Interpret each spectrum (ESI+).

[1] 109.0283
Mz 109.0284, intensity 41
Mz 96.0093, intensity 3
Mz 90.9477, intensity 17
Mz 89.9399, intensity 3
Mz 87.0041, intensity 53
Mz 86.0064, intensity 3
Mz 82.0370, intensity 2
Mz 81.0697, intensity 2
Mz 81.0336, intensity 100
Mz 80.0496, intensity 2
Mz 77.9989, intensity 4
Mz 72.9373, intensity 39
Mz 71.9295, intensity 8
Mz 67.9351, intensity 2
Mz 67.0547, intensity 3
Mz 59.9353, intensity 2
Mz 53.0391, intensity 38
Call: Ion formula C6H5O2+; adduct and structure open. Eluted at 0.1 min.
Assigned peaks: 53.0391: C4H5+ (C2O2 lost); 81.0336: C5H5O+ (CO lost); 109.0284: C6H5O2+ (precursor)
Chance of each structure: 5-Hydroxymethyl-2-furancarboxaldehyde, O=Cc1ccc(CO)o1 as [M+H-H2O]+, p=30%; 1,4-benzoquinone, O=C1C=CC(=O)C=C1 as [M+H]+, p=10%; 1,2-Benzoquinone, O=C1C=CC=CC1=O as [M+H]+, p=6%; other, p=54%

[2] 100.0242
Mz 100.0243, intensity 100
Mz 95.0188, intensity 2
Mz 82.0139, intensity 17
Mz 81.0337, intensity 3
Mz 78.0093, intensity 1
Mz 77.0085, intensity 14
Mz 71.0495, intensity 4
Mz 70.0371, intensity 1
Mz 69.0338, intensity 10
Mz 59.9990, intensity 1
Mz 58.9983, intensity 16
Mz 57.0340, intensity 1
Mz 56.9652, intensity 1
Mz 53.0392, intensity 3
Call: Probably not a sample metabolite as such: magnesium adduct ion, MgC2H6NO2+. Eluted at 0.3 min.

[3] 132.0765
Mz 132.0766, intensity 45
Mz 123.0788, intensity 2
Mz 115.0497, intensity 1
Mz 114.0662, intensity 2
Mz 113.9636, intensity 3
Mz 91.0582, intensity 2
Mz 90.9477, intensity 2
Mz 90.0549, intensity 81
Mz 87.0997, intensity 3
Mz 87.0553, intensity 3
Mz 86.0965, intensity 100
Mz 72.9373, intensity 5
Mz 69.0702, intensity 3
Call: Ion formula C4H10N3O2+; adduct and structure open. Eluted at 0.4 min.

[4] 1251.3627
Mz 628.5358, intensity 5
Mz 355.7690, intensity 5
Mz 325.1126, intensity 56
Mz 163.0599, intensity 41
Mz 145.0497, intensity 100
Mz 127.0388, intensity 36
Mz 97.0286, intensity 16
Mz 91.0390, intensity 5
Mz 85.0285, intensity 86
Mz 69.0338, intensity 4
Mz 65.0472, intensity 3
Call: Small ions: 145.0497 C6H9O4+, 127.0388 C6H7O3+, 97.0286 C5H5O2+, 85.0285 C4H5O2+. No formula scored well. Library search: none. Eluted at 0.5 min.

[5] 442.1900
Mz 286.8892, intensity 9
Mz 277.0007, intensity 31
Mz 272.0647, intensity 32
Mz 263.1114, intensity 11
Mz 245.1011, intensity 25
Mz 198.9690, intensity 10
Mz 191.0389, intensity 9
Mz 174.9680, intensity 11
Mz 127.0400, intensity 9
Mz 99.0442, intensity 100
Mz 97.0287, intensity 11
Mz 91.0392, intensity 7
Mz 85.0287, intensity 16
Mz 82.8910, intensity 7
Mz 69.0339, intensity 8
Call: Small ions: 99.0442 C5H7O2+, 97.0287 C5H5O2+, 91.0392 C3H7O3+, 85.0287 C4H5O2+, 69.0339 C4H5O+. No formula scored well. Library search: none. Eluted at 0.5 min.

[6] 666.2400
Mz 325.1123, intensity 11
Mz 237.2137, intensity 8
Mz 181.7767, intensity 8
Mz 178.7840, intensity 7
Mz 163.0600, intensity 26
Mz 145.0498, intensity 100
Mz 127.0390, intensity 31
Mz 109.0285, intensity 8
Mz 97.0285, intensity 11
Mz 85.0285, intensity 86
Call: Tentative formulas, best first: C31H40NO15+ 0.59. If right, neutral C31H36O15, [M+NH4]+. Assuming C31H40NO15+: fragments: 325.1123 C12H21O10+, 163.0600 C6H11O5+, 145.0498 C6H9O4+, 127.0390 C6H7O3+, 109.0285 C6H5O2+, 97.0285 C5H5O2+, 85.0285 C4H5O2+. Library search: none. Eluted at 0.5 min.

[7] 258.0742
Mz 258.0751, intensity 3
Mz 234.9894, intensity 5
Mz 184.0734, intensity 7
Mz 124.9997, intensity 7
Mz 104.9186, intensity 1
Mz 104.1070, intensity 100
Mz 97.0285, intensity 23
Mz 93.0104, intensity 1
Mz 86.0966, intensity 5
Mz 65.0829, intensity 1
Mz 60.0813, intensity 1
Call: [M+K]+ of C9H17NO5; best candidate, uncertain: pantothenic acid, CC(C)(CO)C(O)C(=O)NCCC(=O)O. This ion alone may not settle the call. Eluted at 0.6 min.
Assigned peaks: 86.0966: C5H12N+; 97.0285: C5H5O2+; 104.1070: C5H14NO+; 124.9997: C4H6KO2+; 184.0734: C7H15KNO2+ (C2H2O3 lost); 258.0751: C9H17KNO5+ (precursor)

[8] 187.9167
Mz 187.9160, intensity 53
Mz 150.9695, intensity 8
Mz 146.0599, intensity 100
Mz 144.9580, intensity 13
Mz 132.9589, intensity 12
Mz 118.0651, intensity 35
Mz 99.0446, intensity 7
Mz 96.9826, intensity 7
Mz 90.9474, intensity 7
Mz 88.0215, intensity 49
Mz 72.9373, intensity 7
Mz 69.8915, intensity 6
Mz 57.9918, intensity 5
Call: No formula scored well. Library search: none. Eluted at 0.6 min.

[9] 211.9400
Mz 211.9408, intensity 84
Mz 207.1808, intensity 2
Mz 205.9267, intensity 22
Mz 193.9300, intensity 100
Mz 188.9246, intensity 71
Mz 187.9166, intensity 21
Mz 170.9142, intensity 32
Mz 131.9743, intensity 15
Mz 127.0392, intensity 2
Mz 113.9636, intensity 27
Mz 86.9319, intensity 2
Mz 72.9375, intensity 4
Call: Reads as inorganic or metal-containing ion. Eluted at 0.7 min.

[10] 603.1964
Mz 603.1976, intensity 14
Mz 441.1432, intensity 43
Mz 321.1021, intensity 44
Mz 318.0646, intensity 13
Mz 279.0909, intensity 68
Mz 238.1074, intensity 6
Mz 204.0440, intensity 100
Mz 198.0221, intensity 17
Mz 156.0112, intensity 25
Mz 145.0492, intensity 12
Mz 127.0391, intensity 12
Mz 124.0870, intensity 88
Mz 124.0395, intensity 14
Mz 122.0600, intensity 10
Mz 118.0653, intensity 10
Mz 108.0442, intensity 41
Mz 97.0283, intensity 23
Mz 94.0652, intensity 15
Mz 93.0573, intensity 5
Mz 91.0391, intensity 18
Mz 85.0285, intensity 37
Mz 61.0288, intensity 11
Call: [M+H]+ of C24H34N4O12S; a weak lead is Cc1cc(C)nc(NS(=O)(=O)c2ccc(NC3OC(CO)C(OC4OC(CO)C(O)C(O)C4O)C(O)C3O)cc2)n1 or something close to it. Class: Benzene and substituted derivatives. Eluted at 0.8 min.
Assigned peaks: 61.0288: C2H5O2+; 85.0285: C4H5O2+; 91.0391: C3H7O3+; 94.0652: C6H8N+; 97.0283: C5H5O2+; 108.0442: C6H6NO+; 118.0653: C8H8N+; 122.0600: C7H8NO+; 124.0395: C6H6NO2+; 124.0870: C6H10N3+; 127.0391: C6H7O3+; 145.0492: C6H9O4+; 156.0112: C6H6NO2S+; 198.0221: C8H8NO3S+; 238.1074: C12H16NO4+; 279.0909: C12H15N4O2S+; 318.0646: C12H16NO7S+; 441.1432: C18H25N4O7S+; 603.1976: C24H35N4O12S+ (precursor)
Chance of each structure for C24H34N4O12S [M+H]+: Cc1cc(C)nc(NS(=O)(=O)c2ccc(NC3OC(CO)C(OC4OC(CO)C(O)C(O)C4O)C(O)C3O)cc2)n1, p=55%; other, p=45%

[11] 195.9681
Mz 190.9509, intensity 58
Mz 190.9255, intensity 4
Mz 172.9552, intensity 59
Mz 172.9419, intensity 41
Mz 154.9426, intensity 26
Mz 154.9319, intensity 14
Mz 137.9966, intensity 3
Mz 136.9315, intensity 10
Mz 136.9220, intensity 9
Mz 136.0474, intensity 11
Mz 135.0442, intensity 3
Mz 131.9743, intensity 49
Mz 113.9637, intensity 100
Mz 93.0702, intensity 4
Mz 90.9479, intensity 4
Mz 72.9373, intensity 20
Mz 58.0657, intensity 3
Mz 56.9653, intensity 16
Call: Reads as inorganic or metal-containing ion. Eluted at 1.0 min.

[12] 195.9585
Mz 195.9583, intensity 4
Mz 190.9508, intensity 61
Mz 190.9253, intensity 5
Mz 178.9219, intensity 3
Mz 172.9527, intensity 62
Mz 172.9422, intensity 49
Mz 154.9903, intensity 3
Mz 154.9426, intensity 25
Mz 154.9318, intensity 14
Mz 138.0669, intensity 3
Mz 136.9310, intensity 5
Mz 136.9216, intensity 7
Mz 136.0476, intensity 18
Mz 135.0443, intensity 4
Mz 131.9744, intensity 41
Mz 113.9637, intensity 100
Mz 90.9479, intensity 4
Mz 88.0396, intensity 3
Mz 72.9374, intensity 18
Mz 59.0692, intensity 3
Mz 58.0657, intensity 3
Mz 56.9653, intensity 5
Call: Reads as inorganic or metal-containing ion. Eluted at 1.0 min.

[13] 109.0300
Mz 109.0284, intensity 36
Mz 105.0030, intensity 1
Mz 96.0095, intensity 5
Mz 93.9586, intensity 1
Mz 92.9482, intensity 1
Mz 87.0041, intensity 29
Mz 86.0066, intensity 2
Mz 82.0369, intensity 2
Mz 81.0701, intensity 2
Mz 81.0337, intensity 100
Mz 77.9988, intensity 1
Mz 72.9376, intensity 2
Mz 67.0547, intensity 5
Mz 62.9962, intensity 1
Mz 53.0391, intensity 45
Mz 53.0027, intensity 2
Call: C6H5O2+; most likely C6H4O2 as [M+H]+. No structure assigned. Eluted at 2.6 min.
Assigned peaks: 53.0391: C4H5+ (C2O2 lost); 81.0337: C5H5O+ (CO lost); 109.0284: C6H5O2+ (precursor)
Chance of each structure for C6H4O2 [M+H]+: 1,4-benzoquinone, O=C1C=CC(=O)C=C1, p=34%; 1,2-Benzoquinone, O=C1C=CC=CC1=O, p=7%; 7-oxabicyclo[2.2.1]hepta-3,5-dien-2-one, O=C1C=C2C=CC1O2, p=4%; other, p=55%

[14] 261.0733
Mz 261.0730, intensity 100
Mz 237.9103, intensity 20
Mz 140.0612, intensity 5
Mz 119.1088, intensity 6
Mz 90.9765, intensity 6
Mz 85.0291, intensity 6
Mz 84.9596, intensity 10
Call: Tentative composition C12H14NaO5+. This ion alone may not settle the call. Eluted at 2.7 min.

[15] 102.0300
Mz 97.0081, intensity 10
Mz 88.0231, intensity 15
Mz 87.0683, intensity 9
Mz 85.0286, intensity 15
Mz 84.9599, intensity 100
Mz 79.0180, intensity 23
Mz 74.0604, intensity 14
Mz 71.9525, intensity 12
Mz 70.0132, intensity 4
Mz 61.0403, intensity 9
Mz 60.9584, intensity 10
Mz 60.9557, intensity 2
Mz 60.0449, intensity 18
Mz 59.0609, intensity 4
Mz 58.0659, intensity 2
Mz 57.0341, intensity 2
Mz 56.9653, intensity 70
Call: Small ions: 85.0286 C4H5O2+. No formula scored well. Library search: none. Eluted at 2.7 min.

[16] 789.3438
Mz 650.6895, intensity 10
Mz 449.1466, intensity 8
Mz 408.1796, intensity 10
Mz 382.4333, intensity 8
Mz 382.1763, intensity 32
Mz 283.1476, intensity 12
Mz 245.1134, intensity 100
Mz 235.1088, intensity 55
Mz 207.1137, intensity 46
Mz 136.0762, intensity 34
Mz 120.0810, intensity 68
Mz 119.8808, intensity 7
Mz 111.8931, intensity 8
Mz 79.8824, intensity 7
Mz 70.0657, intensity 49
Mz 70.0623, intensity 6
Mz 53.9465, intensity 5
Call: [M+H]+ of C40H48N6O11; probably CC(N)C(=O)NC(Cc1ccc(O)cc1)C(=O)NC(Cc1ccccc1)C(=O)NC(Cc1ccc(O)cc1)C(=O)N1CCCC1C(=O)NC(CCC(=O)O)C(=O)O or a near isomer. Class: Polypeptides. Eluted at 3.0 min.
Assigned peaks: 70.0657: C4H8N+; 120.0810: C8H10N+; 136.0762: C8H10NO+; 207.1137: C11H15N2O2+; 235.1088: C12H15N2O3+; 245.1134: C10H17N2O5+; 283.1476: C22H19+; 382.1763: C21H24N3O4+; 408.1796: C24H26NO5+; 449.1466: C23H21N4O6+
Chance of each structure for C40H48N6O11 [M+H]+: CC(N)C(=O)NC(Cc1ccc(O)cc1)C(=O)NC(Cc1ccccc1)C(=O)NC(Cc1ccc(O)cc1)C(=O)N1CCCC1C(=O)NC(CCC(=O)O)C(=O)O, p=74%; other, p=26%

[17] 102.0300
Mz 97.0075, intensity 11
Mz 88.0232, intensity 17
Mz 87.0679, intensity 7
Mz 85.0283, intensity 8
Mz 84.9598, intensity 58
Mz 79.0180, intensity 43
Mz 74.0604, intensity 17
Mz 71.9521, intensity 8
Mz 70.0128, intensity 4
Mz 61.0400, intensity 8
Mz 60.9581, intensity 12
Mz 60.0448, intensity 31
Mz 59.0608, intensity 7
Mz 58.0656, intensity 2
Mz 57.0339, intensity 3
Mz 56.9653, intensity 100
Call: Small ions: 85.0283 C4H5O2+. No formula scored well. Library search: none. Eluted at 3.2 min.

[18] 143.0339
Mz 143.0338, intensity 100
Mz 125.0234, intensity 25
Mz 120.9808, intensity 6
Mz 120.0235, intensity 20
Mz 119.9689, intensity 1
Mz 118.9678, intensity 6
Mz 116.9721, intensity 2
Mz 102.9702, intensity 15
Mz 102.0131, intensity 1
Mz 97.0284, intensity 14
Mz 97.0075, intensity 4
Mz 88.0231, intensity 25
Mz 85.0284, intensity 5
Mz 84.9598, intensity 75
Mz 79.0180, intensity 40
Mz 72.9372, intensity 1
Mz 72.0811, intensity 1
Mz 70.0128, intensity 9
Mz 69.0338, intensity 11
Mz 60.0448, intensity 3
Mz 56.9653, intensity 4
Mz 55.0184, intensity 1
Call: Ion formula C6H7O4+; adduct and structure open. A better scan would help confirm this. Eluted at 3.2 min.

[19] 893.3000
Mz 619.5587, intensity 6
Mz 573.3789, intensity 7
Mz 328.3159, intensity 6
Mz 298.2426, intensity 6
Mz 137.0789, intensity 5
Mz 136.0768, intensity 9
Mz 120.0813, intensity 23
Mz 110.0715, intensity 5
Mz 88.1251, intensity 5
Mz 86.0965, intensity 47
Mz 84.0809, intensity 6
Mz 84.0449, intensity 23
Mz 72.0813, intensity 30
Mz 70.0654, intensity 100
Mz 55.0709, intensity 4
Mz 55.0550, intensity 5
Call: Small ions: 120.0813 C8H10N+, 110.0715 C5H8N3+, 86.0965 C5H12N+, 84.0809 C5H10N+, 84.0449 C4H6NO+, 72.0813 C4H10N+, 70.0654 C4H8N+. Commonly read as 120.0813 (phenylalanine immonium), 86.0965 (leucine or isoleucine immonium), 84.0449 (glutamate or glutamine fragment), though other structures fit. No formula scored well. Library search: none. Eluted at 4.5 min.

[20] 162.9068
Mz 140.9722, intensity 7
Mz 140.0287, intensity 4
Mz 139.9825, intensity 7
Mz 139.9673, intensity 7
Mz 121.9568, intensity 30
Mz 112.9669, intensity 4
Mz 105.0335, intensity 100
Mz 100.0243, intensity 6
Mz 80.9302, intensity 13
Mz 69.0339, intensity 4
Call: Reads as inorganic or metal-containing ion. A better scan would help confirm this. Eluted at 6.4 min.

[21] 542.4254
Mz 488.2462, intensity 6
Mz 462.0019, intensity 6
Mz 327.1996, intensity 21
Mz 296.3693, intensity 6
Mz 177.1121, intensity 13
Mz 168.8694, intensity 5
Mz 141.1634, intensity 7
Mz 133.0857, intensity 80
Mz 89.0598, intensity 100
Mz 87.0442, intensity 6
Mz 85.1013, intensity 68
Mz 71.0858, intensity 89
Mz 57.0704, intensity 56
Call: [M+NH4]+ of C27H56O9; a weak lead is CCCCCCCCCCCOCCOCCOCCOCCOCCOCCOCCOCCO or something close to it. Class: Organooxygen compounds. Eluted at 6.7 min.
Assigned peaks: 57.0704: C4H9+; 71.0858: C5H11+; 85.1013: C6H13+; 87.0442: C4H7O2+; 89.0598: C4H9O2+; 133.0857: C6H13O3+; 141.1634: C10H21+; 177.1121: C8H17O4+
Chance of each structure for C27H56O9 [M+NH4]+: CCCCCCCCCCCOCCOCCOCCOCCOCCOCCOCCOCCO, p=59%; other, p=41%

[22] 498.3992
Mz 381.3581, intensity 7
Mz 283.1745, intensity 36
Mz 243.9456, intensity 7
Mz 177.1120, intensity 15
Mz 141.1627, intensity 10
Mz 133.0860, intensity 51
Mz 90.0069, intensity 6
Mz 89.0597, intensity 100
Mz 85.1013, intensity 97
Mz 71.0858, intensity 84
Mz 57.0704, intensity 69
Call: [M+NH4]+ of C25H52O8; a weak lead is CCCCCCCCCCCOCCOCCOCCOCCOCCOCCOCCO or something close to it. Class: Organooxygen compounds. Eluted at 6.7 min.
Assigned peaks: 57.0704: C4H9+; 71.0858: C5H11+; 85.1013: C6H13+; 89.0597: C4H9O2+; 133.0860: C6H13O3+; 177.1120: C8H17O4+; 283.1745: C12H27O7+
Chance of each structure for C25H52O8 [M+NH4]+: CCCCCCCCCCOCC(C)OCCOCCOCCOCCOCCOCCO, p=30%; CCCCCCCCCCCOCCOCCOCCOCCOCCOCCOCCO, p=12%; other, p=58%

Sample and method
Instrument: Q Exactive
Preparation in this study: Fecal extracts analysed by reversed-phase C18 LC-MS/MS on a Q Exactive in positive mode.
Run type: medium control
Dataset: ONR Primary - Rat - fecal
